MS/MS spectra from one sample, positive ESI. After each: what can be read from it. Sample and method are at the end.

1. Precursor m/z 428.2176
212.107 100 C14H14NO+
126.091 65 C7H12NO+
84.081 34 C5H10N+
428.221 16 precursor
342.054 7
241.044 7
198.128 6 C14H16N+
371.260 6
97.060 5
273.154 5
213.171 5
213.111 4
Interpretation: Ion formula probably C23H30N3O5+. Retention 652 s.

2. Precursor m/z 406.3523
406.352 100 precursor
300.290 41 C18H38NO2+
344.316 20 C20H42NO3+ (C2H6O2 lost)
97.054 2
159.859 2
Interpretation: C22H48NO5+; most likely C22H47NO5 as [M+H]+. No structure assigned. Retention 649 s.
Ranked candidates for C22H47NO5 [M+H]+: CCCCCCCCCCCCN(CCOCCO)CCOCCOCCO, p=0.15 | not listed, p=0.85

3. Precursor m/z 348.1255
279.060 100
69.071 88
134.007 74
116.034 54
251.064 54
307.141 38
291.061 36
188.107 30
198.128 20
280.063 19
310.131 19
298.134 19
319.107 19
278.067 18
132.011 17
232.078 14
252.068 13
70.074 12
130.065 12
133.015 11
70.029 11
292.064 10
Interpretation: Low-mass fragments fit 130.065 C9H8N+, 116.034 C4H6NO3+, 70.029 C3H4NO+, 69.071 C5H9+. Retention 645 s.

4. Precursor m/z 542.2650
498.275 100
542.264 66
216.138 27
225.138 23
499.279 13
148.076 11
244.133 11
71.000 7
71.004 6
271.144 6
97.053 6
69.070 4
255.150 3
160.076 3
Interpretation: Candidate ion formulas, none certain: C32H36N3O5+, score 0.08. Precursor loses CO2 to 498.275. Retention 651 s.

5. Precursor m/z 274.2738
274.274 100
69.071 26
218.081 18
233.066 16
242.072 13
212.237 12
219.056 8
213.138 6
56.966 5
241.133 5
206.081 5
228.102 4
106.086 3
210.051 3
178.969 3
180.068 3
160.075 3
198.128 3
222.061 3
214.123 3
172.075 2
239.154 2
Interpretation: Composition C16H36NO2+; not identified further. Retention 645 s.

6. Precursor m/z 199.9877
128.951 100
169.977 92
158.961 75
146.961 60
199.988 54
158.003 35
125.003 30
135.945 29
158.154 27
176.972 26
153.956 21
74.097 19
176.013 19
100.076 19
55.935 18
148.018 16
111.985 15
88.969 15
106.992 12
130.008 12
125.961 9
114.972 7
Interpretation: Probably not a sample metabolite as such: iron adduct ion, FeC5H8N2O3+. Retention 649 s.

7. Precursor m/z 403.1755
119.049 100 C8H7O+
190.016 21
385.223 14
335.070 12
69.071 10 C5H9+
228.102 10
81.034 5 C5H5O+
129.055 5 C6H9O3+
188.071 5
283.118 4
347.069 4
198.128 4
189.034 4
137.059 4
265.108 3
261.069 3
130.065 3
307.076 3
120.053 3
Interpretation: Ion formula probably C22H27O7+. Retention 644 s.

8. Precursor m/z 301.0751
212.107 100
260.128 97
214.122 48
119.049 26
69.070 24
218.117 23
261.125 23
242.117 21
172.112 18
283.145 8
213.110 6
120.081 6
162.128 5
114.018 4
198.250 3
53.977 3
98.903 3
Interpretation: Low-mass fragments fit 120.081 C8H10N+, 69.070 C5H9+. Retention 647 s.

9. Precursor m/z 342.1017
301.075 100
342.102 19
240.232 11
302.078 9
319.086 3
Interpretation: Candidate ion formulas, none certain: C17H22Cl2NO2+, score 0.13. Retention 647 s.

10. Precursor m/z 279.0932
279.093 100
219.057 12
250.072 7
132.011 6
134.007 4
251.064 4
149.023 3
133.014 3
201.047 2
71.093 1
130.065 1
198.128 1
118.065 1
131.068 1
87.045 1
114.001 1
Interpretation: Precursor loses C6H6 to 201.047. Low-mass fragments fit 118.065 C8H8N+. Retention 645 s.

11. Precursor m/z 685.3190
151.112 100 C10H15O+
337.190 100 C21H25N2O2+
309.196 81 C20H25N2O+
331.125 34 C12H19N4O7+
95.050 31 C6H7O+
230.077 21 C8H12N3O5+
185.071 18 C11H9N2O+
69.071 18 C5H9+
188.071 17 C11H10NO2+
349.135 16
252.174 9 C18H22N+
130.065 9 C9H8N+
71.947 8
81.034 8 C5H5O+
208.133 8 C12H18NO2+
211.087 8 C13H11N2O+
159.092 7 C10H11N2+
133.101 7 C10H13+
310.198 7
338.195 7
102.055 7 C4H8NO2+
656.532 5
Interpretation: Ion formula probably C33H45N6O10+. Retention 648 s.

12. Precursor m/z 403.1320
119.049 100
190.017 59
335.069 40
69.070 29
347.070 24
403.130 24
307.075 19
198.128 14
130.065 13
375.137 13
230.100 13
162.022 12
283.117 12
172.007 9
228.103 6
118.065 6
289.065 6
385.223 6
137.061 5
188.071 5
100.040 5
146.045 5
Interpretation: Candidate ion formulas, none certain: C20H23N2O5S+, score 0.47. Precursor loses CO to 375.137, C4H8 to 347.070, C5H8 to 335.069. Low-mass fragments fit 130.065 C9H8N+, 118.065 C8H8N+, 100.040 C4H6NO2+, 69.070 C5H9+. Retention 645 s.

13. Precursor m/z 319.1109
279.093 100 C14H17NO3S+•
215.118 76 C13H15N2O+
319.111 48 precursor
256.263 34
88.040 22 C3H6NO2+
232.079 18 C13H14NOS+ (C3H5NO2 lost)
246.094 17 C14H16NOS+ (C2H3NO2 lost)
273.105 14 C15H17N2OS+ (CH2O2 lost)
162.128 10 C11H16N+
285.123 9 C16H17N2O3+ (H2S lost)
257.267 8
219.057 8
214.122 8 C14H16NO+
245.110 7 C14H17N2S+ (C2H2O3 lost)
239.118 7 C15H15N2O+ (CH4O2S lost)
88.076 7 C4H10NO+
188.107 7 C12H14NO+
216.121 6
254.210 6
69.071 6 C5H9+
242.117 5 C15H16NO2+ (CH3NOS lost)
158.045 4
Interpretation: Ion formula probably C16H19N2O3S+. Retention 647 s.

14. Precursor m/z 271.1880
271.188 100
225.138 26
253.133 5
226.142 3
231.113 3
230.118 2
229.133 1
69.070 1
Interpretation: Composition C13H28NaO4+; not identified further. This ion alone may not settle the call. Retention 650 s.

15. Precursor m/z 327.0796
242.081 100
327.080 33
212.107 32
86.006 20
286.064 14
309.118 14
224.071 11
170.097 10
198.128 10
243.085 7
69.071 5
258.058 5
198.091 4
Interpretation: Candidate ion formulas, none certain: C17H15N2O3S+, score 0.67. The first would be C17H14N2O3S as [M+H]+. Under C17H15N2O3S+: fragments: 258.058 C14H12NO2S+, 242.081 C14H12NO3+, 224.071 C14H10NO2+, 212.107 C14H14NO+, 170.097 C12H12N+, 86.006 C3H4NS+, 69.071 C5H9+. Retention 646 s.

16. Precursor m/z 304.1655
258.160 100 C15H20N3O+ (CH2O2 lost)
304.166 57 precursor
130.065 51 C9H8N+
263.136 46
188.071 37 C11H10NO2+
191.081 24 C10H11N2O2+
71.073 10
284.151 9
259.163 5
252.129 4
160.075 4 C10H10NO+
150.007 3
Interpretation: Ion formula probably C16H22N3O3+. Retention 650 s.

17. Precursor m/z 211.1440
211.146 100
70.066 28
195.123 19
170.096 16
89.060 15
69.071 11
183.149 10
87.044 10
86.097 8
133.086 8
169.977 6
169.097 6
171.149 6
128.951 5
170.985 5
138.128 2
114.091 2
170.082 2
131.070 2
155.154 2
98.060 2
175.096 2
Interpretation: Precursor loses CO to 183.149, C3H6 to 169.097. Low-mass fragments fit 171.149 C9H19N2O+, 155.154 C9H19N2+, 138.128 C9H16N+, 98.060 C5H8NO+, 89.060 C4H9O2+, 87.044 C4H7O2+, 86.097 C5H12N+, 70.066 C4H8N+, 69.071 C5H9+. Possible markers: 89.060 (polyethylene glycol unit), 86.097 (leucine or isoleucine immonium), 70.066 (proline immonium). Retention 650 s.

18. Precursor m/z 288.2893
288.290 100 precursor
106.087 23 C4H12NO2+
88.076 8 C4H10NO+
247.061 8
69.071 7 C5H9+
158.060 6
261.070 4
228.141 4
185.071 3
214.123 2
243.061 2
70.066 2 C4H8N+
71.086 2 C5H11+
86.061 2 C4H8NO+
172.001 2
85.102 2 C6H13+
146.072 2
Interpretation: Composition C17H38NO2+; not identified further. Retention 650 s.
Ranked candidates for C17H34O2 [M+NH4]+: Methyl hexadecanoate, CCCCCCCCCCCCCCCC(=O)OC, p=0.22 | FA 17:0, CCCCCCCCCCCCCCCCC(=O)O, p=0.07 | not listed, p=0.71

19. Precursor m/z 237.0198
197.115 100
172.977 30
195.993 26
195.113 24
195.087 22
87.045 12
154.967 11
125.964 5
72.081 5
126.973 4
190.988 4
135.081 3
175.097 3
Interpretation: Low-mass fragments fit 87.045 C4H7O2+. Retention 649 s.

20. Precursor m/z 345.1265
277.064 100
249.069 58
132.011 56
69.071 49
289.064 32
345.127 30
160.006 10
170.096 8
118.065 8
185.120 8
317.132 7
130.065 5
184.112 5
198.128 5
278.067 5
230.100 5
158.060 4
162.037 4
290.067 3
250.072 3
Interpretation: Candidate ion formulas, none certain: C18H21N2O3S+, score 0.58. The first would be C18H20N2O3S as [M+H]+. Under C18H21N2O3S+: fragments: 317.132 C17H21N2O2S+, 289.064 C14H13N2O3S+, 277.064 C13H13N2O3S+, 249.069 C12H13N2O2S+, 230.100 C14H16NS+, 198.128 C14H16N+, 184.112 C13H14N+, 170.096 C12H12N+, 160.006 C5H6NO3S+, 132.011 C4H6NO2S+, 130.065 C9H8N+, 118.065 C8H8N+, 69.071 C5H9+. Precursor loses C4H8 to 289.064, C5H8 to 277.064. Retention 646 s.

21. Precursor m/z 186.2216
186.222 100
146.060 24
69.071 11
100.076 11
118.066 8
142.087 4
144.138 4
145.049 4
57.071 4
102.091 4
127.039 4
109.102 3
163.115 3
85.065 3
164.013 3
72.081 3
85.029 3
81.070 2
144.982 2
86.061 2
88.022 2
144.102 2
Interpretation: Low-mass fragments fit 72.081 C4H10N+, 57.071 C4H9+. Retention 644 s.

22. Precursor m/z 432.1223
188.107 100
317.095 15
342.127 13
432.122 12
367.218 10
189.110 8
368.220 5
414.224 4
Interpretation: Candidate ion formulas, none certain: C20H22N3O6S+, score 0.54. The first would be C20H21N3O6S as [M+H]+. Under C20H22N3O6S+: assigned ions: 342.127 C18H20N3O2S+, 317.095 C16H17N2O3S+, 188.107 C12H14NO+. Retention 650 s.

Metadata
Listed for the study as a whole: Maribacter ulvicola strain DSM 15366, Algoriphagus sp. PR1, Zobellia uliginosa, Labrenzia sp. 011
Preparation in this study: Cultures in marine broth; SPE extraction eluted with 20, 50 and 100% methanol; analysed by high-resolution ESI LC-MS/MS.
Sample metadata: medium: marine broth; extract: SPE with methanol steps (20, 50, 100%)
Dataset: SPE extracts of four marine bacteria cultured in marine broth
Keywords: Marine bacteria
Accession: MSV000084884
